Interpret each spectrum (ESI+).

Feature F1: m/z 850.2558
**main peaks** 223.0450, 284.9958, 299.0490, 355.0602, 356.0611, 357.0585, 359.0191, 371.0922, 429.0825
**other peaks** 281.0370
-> Ion formula probably C42H44NO18+. Another ion of the same compound would help confirm this. RT = 7.6 min.
Peak formulas, by exact mass: 223.0450 C7H11O8+ | 281.0370 C8H11NO10+• | 284.9958 C6H7NO12+• | 371.0922 C23H15O5+ | 429.0825 C21H17O10+

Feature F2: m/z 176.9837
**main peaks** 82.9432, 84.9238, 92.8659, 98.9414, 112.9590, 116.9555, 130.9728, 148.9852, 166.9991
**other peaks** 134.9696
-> Reads as inorganic or metal-containing ion. RT = 9.5 min

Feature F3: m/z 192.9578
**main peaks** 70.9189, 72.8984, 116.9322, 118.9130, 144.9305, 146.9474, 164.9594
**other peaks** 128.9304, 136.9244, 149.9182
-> Reads as inorganic or metal-containing ion. RT = 9.4 min

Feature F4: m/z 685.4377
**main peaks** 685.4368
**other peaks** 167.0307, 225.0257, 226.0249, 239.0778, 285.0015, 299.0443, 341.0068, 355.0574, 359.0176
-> Ion formula probably C42H63NaO4P+. Another ion of the same compound would help confirm this. RT = 9.0 min

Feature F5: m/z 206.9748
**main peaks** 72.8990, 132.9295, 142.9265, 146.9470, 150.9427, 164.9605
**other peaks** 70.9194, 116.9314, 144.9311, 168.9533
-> Reads as inorganic or metal-containing ion. RT = 9.5 min

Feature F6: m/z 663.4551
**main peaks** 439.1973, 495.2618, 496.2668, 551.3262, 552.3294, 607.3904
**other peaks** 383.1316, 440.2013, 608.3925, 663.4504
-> Ion formula C42H64O4P+; adduct and structure open. This scan alone may not settle the call. RT = 8.3 min

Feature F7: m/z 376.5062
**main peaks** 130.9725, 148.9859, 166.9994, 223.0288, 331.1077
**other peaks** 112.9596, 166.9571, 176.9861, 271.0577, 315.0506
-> Reads as inorganic or metal-containing ion. This scan alone may not settle the call. RT = 9.5 min

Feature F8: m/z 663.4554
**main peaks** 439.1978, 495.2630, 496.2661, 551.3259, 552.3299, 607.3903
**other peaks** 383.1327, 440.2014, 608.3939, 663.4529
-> Ion formula C42H64O4P+; adduct and structure open. This scan alone may not settle the call. RT = 8.4 min

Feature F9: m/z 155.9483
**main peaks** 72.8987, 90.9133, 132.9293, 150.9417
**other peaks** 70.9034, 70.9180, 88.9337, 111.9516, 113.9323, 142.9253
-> Reads as inorganic or metal-containing ion. RT = 9.4 min

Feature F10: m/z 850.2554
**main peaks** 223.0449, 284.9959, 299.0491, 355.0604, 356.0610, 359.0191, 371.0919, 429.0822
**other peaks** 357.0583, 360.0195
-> Ion formula probably C42H44NO18+. Another ion of the same compound would help confirm this. RT = 7.6 min.
Peak formulas, by exact mass: 223.0449 C7H11O8+ | 284.9959 C6H7NO12+• | 371.0919 C23H15O5+ | 429.0822 C21H17O10+

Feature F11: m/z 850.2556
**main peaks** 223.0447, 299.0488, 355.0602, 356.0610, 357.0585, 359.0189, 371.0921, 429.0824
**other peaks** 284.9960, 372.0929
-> Ion formula probably C42H44NO18+. Another ion of the same compound would help confirm this. RT = 7.6 min.
Peak formulas, by exact mass: 223.0447 C7H11O8+ | 284.9960 C6H7NO12+• | 371.0921 C23H15O5+ | 429.0824 C21H17O10+

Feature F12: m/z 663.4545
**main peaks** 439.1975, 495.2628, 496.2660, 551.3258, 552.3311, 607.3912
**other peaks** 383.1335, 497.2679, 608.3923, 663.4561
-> Ion formula C42H64O4P+; adduct and structure open. This scan alone may not settle the call. RT = 8.3 min

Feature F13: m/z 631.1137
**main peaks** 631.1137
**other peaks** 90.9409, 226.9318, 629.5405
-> Reads as inorganic or metal-containing ion. This scan alone may not settle the call. RT = 8.2 min

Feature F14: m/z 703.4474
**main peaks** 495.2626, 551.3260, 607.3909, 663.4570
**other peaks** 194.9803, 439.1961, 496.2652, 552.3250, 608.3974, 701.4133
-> Ion formula probably C42H65NaO5P+. RT = 8.5 min.
Peak formulas, by exact mass: 495.2626 C28H41NaO4P+ | 551.3260 C32H49NaO4P+ | 607.3909 C38H56O4P+ loss of C4H9NaO

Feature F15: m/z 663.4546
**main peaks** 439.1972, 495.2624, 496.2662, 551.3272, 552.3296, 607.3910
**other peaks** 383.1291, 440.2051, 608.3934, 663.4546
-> Ion formula C42H64O4P+; adduct and structure open. This scan alone may not settle the call. RT = 7.4 min

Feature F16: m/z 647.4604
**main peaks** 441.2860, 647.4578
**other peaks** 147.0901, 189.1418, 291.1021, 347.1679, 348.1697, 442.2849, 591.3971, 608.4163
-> Ion formula C42H64O3P+; adduct and structure open. This scan alone may not settle the call. RT = 7.8 min

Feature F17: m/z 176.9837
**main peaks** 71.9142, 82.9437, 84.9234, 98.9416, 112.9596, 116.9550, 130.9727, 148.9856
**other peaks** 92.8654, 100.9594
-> Reads as inorganic or metal-containing ion. RT = 9.6 min

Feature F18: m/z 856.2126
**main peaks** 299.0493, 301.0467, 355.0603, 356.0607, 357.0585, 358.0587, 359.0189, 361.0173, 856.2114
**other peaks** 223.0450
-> Ion formula probably C42H40NaO18+. What was isolated is the M+1 isotope of that ion. RT = 7.6 min

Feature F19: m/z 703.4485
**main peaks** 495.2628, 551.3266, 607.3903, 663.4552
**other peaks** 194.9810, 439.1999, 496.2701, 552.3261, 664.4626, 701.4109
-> Ion formula probably C42H65NaO5P+. RT = 8.5 min.
Peak formulas, by exact mass: 194.9810 C6H5NaO4P+ | 439.1999 C24H33NaO4P+ | 495.2628 C28H41NaO4P+ | 663.4552 C42H64O4P+ loss of HNaO

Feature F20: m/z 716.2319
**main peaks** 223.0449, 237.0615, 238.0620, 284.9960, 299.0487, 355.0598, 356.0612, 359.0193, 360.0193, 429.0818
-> Tentative formulas, best first: C36H39NNaO13+ (score 0.08, explains 93%). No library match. RT = 7.5 min

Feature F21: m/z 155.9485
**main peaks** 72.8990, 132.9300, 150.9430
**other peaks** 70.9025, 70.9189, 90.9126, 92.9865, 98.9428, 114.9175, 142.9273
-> Reads as inorganic or metal-containing ion. RT = 9.5 min

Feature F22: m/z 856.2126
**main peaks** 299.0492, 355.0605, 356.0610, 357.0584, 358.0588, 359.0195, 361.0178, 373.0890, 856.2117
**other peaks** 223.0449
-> Ion formula probably C42H40NaO18+. What was isolated is the M+1 isotope of that ion. RT = 7.6 min

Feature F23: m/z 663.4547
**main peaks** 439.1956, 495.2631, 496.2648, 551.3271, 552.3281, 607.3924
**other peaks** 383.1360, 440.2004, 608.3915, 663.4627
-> Ion formula C42H64O4P+; adduct and structure open. This scan alone may not settle the call. RT = 7.4 min

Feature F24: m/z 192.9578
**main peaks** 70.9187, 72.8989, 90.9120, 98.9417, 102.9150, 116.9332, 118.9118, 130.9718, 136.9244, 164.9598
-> Reads as inorganic or metal-containing ion. RT = 9.5 min

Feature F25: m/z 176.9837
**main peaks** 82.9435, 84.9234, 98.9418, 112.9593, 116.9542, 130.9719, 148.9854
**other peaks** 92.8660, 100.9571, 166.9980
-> Reads as inorganic or metal-containing ion. RT = 9.5 min

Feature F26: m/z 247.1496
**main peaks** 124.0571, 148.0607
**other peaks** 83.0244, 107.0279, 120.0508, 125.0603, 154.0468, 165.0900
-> No formula scored well. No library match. RT = 8.0 min

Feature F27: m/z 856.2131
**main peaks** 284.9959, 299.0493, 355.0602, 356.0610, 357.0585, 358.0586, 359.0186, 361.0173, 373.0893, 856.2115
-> Ion formula probably C42H40NaO18+. What was isolated is the M+1 isotope of that ion. RT = 7.6 min

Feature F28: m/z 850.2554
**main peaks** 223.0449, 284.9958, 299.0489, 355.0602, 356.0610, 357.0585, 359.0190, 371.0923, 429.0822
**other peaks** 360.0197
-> Ion formula probably C42H44NO18+. Another ion of the same compound would help confirm this. RT = 7.6 min.
Peak formulas, by exact mass: 223.0449 C7H11O8+ | 284.9958 C6H7NO12+• | 371.0923 C23H15O5+ | 429.0822 C21H17O10+

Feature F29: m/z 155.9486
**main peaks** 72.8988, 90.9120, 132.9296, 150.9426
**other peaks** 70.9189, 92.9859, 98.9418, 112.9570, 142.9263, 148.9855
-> Reads as inorganic or metal-containing ion. RT = 9.5 min

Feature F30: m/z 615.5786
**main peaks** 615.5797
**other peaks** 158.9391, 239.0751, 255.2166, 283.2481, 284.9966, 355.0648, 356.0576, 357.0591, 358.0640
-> Ion formula probably C38H76N2NaO2+. This scan alone may not settle the call. RT = 8.9 min

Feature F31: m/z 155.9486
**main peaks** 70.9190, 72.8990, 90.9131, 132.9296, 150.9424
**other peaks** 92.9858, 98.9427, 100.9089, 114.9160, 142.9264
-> Reads as inorganic or metal-containing ion. RT = 9.5 min

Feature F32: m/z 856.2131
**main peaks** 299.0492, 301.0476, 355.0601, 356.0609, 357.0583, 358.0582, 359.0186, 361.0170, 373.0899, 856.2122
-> Ion formula probably C42H40NaO18+. What was isolated is the M+1 isotope of that ion. RT = 7.6 min

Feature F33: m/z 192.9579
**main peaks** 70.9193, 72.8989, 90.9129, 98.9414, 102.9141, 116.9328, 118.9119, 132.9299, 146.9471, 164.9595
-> Reads as inorganic or metal-containing ion. RT = 9.5 min

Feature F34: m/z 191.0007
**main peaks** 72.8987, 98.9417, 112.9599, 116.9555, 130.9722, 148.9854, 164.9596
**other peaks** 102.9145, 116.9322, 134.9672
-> Reads as inorganic or metal-containing ion. RT = 9.5 min

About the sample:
Acquired on: impact HD
This injection: run type: pooled QC
Dataset: Human Skin Microbiome Isolates
